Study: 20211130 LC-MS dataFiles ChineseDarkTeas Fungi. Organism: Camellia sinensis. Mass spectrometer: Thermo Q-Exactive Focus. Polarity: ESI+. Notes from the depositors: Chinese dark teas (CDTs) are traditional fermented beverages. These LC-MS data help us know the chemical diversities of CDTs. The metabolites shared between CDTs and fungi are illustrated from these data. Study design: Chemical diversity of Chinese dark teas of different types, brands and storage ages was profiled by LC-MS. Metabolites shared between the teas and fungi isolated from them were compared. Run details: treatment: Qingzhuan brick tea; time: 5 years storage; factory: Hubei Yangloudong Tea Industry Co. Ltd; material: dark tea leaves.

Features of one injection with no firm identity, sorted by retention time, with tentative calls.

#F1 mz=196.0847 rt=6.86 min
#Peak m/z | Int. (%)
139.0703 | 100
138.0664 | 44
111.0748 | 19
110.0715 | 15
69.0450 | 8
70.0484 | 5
By mass alone: 138.0664 C6H8N3O+, 110.0715 C5H8N3+, 69.0450 C3H5N2+. Often a marker: 110.0715 (histidine immonium); isomers are possible.

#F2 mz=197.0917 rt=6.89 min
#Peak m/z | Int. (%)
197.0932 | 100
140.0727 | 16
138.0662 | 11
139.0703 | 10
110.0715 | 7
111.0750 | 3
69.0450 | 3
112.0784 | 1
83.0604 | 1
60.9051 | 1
By mass alone: 138.0662 C6H8N3O+, 83.0604 C4H7N2+, 69.0450 C3H5N2+.

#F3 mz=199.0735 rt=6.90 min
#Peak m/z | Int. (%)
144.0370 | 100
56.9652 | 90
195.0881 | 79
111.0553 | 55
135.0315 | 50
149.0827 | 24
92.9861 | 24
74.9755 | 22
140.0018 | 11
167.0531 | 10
By mass alone: 149.0827 C7H9N4+.

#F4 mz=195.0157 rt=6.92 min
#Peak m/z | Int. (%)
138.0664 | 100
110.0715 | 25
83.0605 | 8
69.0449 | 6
By mass alone: 83.0605 C4H7N2+, 69.0449 C3H5N2+.

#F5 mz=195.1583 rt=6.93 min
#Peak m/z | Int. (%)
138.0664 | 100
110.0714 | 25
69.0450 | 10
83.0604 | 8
Unassigned.

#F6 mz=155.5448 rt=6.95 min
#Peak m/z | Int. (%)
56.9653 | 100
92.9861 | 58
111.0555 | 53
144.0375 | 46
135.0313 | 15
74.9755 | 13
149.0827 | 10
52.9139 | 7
Not annotated.

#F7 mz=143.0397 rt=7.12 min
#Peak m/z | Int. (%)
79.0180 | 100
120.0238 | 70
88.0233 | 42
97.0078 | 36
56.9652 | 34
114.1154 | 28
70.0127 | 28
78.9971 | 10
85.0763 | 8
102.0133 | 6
No annotation.

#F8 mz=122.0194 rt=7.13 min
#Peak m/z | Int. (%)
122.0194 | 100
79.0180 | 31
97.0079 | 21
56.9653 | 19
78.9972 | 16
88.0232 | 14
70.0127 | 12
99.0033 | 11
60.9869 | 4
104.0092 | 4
Losses from the precursor: H2O to 104.0092.

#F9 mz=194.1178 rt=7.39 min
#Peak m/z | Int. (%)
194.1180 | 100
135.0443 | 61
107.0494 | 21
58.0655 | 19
Losses from the precursor: C3H9N to 135.0443. C11H16NO2+; most likely C11H16NO2 as [M]+. No structure assigned.
Candidates for C11H16NO2 [M]+, with the chance of each: (4-carboxyphenyl)methyl-trimethylazanium, C[N+](C)(C)Cc1ccc(C(=O)O)cc1, p=0.52; (3-carboxyphenyl)methyl-trimethylazanium, C[N+](C)(C)Cc1cccc(C(=O)O)c1, p=0.06; not listed, p=0.42

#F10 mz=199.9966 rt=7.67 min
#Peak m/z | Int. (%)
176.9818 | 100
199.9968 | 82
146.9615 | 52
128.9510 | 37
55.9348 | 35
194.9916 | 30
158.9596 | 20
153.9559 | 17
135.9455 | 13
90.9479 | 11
Likely inorganic or metal-containing ion.

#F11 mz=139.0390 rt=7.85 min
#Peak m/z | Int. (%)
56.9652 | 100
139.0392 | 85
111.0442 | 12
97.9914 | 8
Losses from the precursor: CO to 111.0442. Best ion formula, uncertain: C7H7O3+. This scan alone may not settle the call. Some main peaks are unassigned, so the spectrum may be mixed.

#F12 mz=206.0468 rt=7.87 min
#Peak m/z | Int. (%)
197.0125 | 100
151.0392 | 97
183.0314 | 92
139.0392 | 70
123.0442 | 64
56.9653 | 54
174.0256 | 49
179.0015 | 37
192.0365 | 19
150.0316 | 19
Reads as calcium adduct ion (CaC7H13NO2Na+).

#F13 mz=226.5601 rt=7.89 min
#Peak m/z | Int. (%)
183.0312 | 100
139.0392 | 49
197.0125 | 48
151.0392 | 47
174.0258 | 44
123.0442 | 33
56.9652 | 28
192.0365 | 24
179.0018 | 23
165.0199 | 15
Unassigned.

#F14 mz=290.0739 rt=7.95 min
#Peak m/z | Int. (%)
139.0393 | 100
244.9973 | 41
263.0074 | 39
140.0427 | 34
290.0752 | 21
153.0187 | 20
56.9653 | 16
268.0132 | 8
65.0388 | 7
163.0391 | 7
Ion formula C15H13O6+; adduct and structure open. What was isolated is the M+1 isotope of that ion.

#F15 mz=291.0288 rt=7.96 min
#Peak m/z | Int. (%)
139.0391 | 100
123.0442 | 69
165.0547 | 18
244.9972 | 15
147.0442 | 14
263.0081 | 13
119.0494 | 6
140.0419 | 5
By mass alone: 139.0391 C7H7O3+, 123.0442 C7H7O2+.

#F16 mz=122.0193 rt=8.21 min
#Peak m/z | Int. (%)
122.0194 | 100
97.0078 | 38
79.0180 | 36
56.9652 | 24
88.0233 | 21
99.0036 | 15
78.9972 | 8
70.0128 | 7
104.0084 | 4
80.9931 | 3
Losses from the precursor: H2O to 104.0084.

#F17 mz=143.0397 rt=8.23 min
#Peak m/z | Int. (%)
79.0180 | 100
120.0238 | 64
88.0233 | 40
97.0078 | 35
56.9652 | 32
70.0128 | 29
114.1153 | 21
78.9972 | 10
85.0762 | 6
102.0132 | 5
No annotation.

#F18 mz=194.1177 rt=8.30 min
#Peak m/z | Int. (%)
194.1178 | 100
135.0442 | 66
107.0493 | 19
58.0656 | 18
Losses from the precursor: C3H9N to 135.0442. C11H16NO2+; most likely C11H16NO2 as [M]+. No structure assigned.
Candidates for C11H16NO2 [M]+, with the chance of each: (4-carboxyphenyl)methyl-trimethylazanium, C[N+](C)(C)Cc1ccc(C(=O)O)cc1, p=0.52; (3-carboxyphenyl)methyl-trimethylazanium, C[N+](C)(C)Cc1cccc(C(=O)O)c1, p=0.06; not listed, p=0.42

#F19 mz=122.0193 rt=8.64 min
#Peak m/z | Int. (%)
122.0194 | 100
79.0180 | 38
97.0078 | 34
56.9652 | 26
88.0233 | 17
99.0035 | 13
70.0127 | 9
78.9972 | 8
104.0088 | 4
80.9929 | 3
Losses from the precursor: H2O to 104.0088.

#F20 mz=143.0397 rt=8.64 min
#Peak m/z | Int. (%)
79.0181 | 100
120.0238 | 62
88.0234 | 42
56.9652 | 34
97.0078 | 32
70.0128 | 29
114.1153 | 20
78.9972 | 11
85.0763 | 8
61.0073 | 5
No confident match or formula.

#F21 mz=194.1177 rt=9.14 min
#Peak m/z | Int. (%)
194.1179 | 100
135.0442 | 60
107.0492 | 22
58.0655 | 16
Losses from the precursor: C3H9N to 135.0442. C11H16NO2+; most likely C11H16NO2 as [M]+. No structure assigned.
Candidates for C11H16NO2 [M]+, with the chance of each: (4-carboxyphenyl)methyl-trimethylazanium, C[N+](C)(C)Cc1ccc(C(=O)O)cc1, p=0.52; (3-carboxyphenyl)methyl-trimethylazanium, C[N+](C)(C)Cc1cccc(C(=O)O)c1, p=0.06; not listed, p=0.42

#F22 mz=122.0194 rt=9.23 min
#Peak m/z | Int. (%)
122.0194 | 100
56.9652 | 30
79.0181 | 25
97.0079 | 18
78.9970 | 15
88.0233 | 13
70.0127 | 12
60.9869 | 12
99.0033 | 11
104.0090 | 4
Losses from the precursor: H2O to 104.0090.

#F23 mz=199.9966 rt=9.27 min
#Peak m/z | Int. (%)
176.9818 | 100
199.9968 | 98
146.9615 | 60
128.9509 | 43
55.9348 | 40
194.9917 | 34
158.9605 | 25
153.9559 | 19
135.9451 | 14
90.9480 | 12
Likely inorganic or metal-containing ion.

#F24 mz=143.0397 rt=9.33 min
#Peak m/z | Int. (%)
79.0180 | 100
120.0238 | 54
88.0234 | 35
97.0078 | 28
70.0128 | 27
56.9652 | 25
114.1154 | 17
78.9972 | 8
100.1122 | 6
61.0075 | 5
Not annotated.

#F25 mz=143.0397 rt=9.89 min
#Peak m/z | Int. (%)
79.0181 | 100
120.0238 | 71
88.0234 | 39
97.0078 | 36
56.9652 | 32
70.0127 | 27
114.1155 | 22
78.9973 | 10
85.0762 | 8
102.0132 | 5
Unknown.

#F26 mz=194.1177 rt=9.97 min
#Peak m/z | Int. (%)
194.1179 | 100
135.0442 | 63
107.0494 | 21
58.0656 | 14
Losses from the precursor: C3H9N to 135.0442. C11H16NO2+; most likely C11H16NO2 as [M]+. No structure assigned.
Candidates for C11H16NO2 [M]+, with the chance of each: (4-carboxyphenyl)methyl-trimethylazanium, C[N+](C)(C)Cc1ccc(C(=O)O)cc1, p=0.52; (3-carboxyphenyl)methyl-trimethylazanium, C[N+](C)(C)Cc1cccc(C(=O)O)c1, p=0.06; not listed, p=0.42

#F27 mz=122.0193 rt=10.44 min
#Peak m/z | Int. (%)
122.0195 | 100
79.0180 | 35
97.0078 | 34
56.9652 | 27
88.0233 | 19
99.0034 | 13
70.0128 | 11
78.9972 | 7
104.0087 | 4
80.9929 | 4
Losses from the precursor: H2O to 104.0087.

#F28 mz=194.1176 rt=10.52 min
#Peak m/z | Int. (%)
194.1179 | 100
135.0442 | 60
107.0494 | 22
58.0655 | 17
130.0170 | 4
Losses from the precursor: C3H9N to 135.0442. C11H16NO2+; most likely C11H16NO2 as [M]+. No structure assigned.
Candidates for C11H16NO2 [M]+, with the chance of each: (4-carboxyphenyl)methyl-trimethylazanium, C[N+](C)(C)Cc1ccc(C(=O)O)cc1, p=0.52; (3-carboxyphenyl)methyl-trimethylazanium, C[N+](C)(C)Cc1cccc(C(=O)O)c1, p=0.06; not listed, p=0.42

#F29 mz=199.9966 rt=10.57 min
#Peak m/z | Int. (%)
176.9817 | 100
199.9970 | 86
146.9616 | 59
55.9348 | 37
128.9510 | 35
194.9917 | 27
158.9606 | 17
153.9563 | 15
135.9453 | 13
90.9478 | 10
Likely inorganic or metal-containing ion.

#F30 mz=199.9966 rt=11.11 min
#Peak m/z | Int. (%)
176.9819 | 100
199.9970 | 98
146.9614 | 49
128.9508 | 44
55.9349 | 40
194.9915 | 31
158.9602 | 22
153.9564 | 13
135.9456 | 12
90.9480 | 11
Likely inorganic or metal-containing ion.

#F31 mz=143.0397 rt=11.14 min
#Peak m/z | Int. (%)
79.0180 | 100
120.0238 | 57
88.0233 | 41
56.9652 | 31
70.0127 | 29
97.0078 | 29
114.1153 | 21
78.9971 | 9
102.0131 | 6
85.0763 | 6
No annotation.

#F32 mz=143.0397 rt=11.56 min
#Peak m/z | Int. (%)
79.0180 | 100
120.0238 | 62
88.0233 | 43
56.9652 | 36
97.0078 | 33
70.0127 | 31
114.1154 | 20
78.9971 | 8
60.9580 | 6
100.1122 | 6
Unknown.

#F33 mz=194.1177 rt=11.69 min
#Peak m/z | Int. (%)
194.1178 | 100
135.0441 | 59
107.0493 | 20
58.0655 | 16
Losses from the precursor: C3H9N to 135.0441. C11H16NO2+; most likely C11H16NO2 as [M]+. No structure assigned.
Candidates for C11H16NO2 [M]+, with the chance of each: (4-carboxyphenyl)methyl-trimethylazanium, C[N+](C)(C)Cc1ccc(C(=O)O)cc1, p=0.52; (3-carboxyphenyl)methyl-trimethylazanium, C[N+](C)(C)Cc1cccc(C(=O)O)c1, p=0.06; not listed, p=0.42

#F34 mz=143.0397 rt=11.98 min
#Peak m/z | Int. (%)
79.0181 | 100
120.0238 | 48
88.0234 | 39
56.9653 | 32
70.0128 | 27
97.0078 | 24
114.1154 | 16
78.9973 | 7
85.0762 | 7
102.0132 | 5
No confident match or formula.
